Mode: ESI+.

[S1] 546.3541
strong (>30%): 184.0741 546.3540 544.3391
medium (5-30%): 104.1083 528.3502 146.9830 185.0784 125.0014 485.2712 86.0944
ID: Tentatively the lipid LPC 20:3 (C28H52NO7P, [M+H]+). RT = 453 s.
Peak formulas, by exact mass: 104.1083 = C5H14NO+ | 125.0014 = C2H6O4P+ | 146.9830 = C4H4O4P+ | 546.3540 = precursor

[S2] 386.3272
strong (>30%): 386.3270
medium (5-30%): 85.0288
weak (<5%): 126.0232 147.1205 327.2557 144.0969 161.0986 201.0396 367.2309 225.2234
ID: Best ion formula, uncertain: C22H44NO4+. Class: Fatty Acyls. RT = 452 s.
Peak formulas, by exact mass: 85.0288 = C4H5O2+ | 225.2234 = C15H29O+ | 327.2557 = C19H35O4+ (loss of C3H9N) | 386.3270 = precursor

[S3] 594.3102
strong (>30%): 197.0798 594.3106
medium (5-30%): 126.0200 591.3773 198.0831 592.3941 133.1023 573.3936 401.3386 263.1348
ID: Not annotated. RT = 448 s

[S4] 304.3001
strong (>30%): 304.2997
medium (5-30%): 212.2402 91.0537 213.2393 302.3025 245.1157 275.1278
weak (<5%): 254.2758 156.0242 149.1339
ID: Best ion formula, uncertain: C21H38N+. RT = 446 s

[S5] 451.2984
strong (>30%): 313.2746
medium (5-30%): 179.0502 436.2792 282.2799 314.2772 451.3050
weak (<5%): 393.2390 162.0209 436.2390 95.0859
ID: Best ion formula, uncertain: C25H43N2O3S+. This scan alone may not settle the call. RT = 446 s.
Ranked candidates for C25H42N2O3S [M+H]+: S-[(2E,6E,10E)-geranylgeranyl]-cysteinylglycine, CC(C)=CCCC(C)=CCCC(C)=CCCC(C)=CCSCC(N)C(=O)NCC(=O)O 27% | other 73%
Peak formulas, by exact mass: 282.2799 = C18H36NO+ | 313.2746 = C19H37O3+

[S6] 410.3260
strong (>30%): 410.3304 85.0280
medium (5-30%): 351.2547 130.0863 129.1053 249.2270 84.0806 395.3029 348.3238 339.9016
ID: Best ion formula, uncertain: C24H44NO4+. RT = 451 s.
Peak formulas, by exact mass: 84.0806 = C5H10N+ | 85.0280 = C4H5O2+ | 130.0863 = C6H12NO2+ | 348.3238 = C23H42NO+ (loss of CH2O3) | 351.2547 = C21H35O4+ (loss of C3H9N) | 410.3304 = precursor

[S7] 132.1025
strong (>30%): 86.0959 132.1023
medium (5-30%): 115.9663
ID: Likely formula C6H13NO2 ([M+H]+, ion C6H14NO2+). This scan alone may not settle the call. RT = 452 s.
Ranked candidates for C6H13NO2 [M+H]+: Isoleucine, CCC(C)C(N)C(=O)O 23% | Leucine, CC(C)CC(N)C(=O)O 5% | other 72%
Peak formulas, by exact mass: 86.0959 = C5H12N+ (loss of CH2O2) | 132.1023 = precursor

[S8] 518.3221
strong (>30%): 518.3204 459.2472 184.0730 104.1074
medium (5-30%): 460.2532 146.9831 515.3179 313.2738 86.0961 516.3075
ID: Probably LPC 16:0, C24H50NO7P, as [M+Na]+. RT = 446 s.
Peak formulas, by exact mass: 86.0961 = C5H12N+ | 104.1074 = C5H14NO+ | 313.2738 = C19H37O3+ | 459.2472 = C21H41NaO7P+ (loss of C3H9N) | 518.3204 = precursor

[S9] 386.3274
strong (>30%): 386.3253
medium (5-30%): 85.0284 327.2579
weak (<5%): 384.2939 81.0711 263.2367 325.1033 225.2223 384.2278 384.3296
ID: Best ion formula, uncertain: C22H44NO4+. RT = 450 s.
Peak formulas, by exact mass: 81.0711 = C6H9+ | 85.0284 = C4H5O2+ | 225.2223 = C15H29O+ | 386.3253 = precursor

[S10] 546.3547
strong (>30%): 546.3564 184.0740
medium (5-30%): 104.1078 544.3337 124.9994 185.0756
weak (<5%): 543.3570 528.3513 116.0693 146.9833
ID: Tentatively the lipid LPC 20:3 (C28H52NO7P, [M+H]+). RT = 451 s.
Peak formulas, by exact mass: 104.1078 = C5H14NO+ | 116.0693 = C5H10NO2+ | 124.9994 = C2H6O4P+ | 146.9833 = C4H4O4P+ | 546.3564 = precursor

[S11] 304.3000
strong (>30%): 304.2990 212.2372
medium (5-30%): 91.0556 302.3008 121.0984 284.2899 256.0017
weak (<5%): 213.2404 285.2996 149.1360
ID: Composition C21H38N+; not identified further. RT = 445 s

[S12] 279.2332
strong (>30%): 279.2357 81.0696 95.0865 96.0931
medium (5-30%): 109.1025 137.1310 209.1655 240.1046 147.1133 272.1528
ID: Low-mass fragments fit 109.1025 C8H13+, 95.0865 C7H11+. Ranked ion formulas (unconfirmed): C18H31O2+ (score 0.32, explains 41%). RT = 452 s

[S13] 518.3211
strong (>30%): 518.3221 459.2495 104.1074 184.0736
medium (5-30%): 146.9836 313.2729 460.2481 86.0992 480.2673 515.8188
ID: Probably LPC 16:0, C24H50NO7P, as [M+Na]+. RT = 447 s.
Peak formulas, by exact mass: 104.1074 = C5H14NO+ | 146.9836 = C4H4O4P+ | 313.2729 = C19H37O3+ | 459.2495 = C21H41NaO7P+ (loss of C3H9N) | 518.3221 = precursor

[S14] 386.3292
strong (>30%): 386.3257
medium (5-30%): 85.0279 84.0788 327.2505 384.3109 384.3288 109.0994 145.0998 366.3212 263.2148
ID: Composition C22H44NO4+; not identified further. This scan alone may not settle the call. RT = 445 s

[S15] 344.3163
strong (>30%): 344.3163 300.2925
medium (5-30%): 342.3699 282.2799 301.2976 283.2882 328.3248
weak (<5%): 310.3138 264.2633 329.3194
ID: Best ion formula, uncertain: C20H42NO3+. RT = 450 s.
Peak formulas, by exact mass: 282.2799 = C18H36NO+ (loss of C2H6O2) | 300.2925 = C18H38NO2+ (loss of C2H4O) | 344.3163 = precursor

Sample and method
Organism: Mus musculus
Instrument: maXis
Preparation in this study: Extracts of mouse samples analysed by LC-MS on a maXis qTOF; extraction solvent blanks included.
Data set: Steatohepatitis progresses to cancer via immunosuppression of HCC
